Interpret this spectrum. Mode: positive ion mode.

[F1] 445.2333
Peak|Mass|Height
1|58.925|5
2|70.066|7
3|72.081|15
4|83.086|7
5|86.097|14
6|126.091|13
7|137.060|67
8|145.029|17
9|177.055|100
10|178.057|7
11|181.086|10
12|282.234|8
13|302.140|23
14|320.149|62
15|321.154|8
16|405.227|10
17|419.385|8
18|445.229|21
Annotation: Candidate ion formulas, none certain: C24H33N2O6+, score 0.69. The first would be C24H32N2O6 as [M+H]+. Under C24H33N2O6+: fragments: 405.227 C23H33O6+, 320.149 C17H22NO5+, 302.140 C17H20NO4+, 181.086 C10H13O3+, 177.055 C10H9O3+, 145.029 C9H5O2+, 137.060 C8H9O2+, 126.091 C7H12NO+, 86.097 C5H12N+, 83.086 C6H11+, 72.081 C4H10N+, 70.066 C4H8N+. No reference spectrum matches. RT = 181 s

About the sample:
Source: Rattus norvegicus
Instrument: Q Exactive
Preparation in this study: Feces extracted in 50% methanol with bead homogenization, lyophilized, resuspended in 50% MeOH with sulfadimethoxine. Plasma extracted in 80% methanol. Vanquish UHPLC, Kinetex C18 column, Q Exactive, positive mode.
Time: time point 3
Method: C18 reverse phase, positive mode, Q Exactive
Extract: methanol-water methanol-water (1:1)
Latitude and longitude as deposited: 42.06 N, 87.67 W
Sleep: ad libitum
Material: feces
Treatment: prebiotic diet (GOS and polydextrose)
Strain: Sprague Dawley
Dataset: ONR Primary - Stool and Plasma
Tags: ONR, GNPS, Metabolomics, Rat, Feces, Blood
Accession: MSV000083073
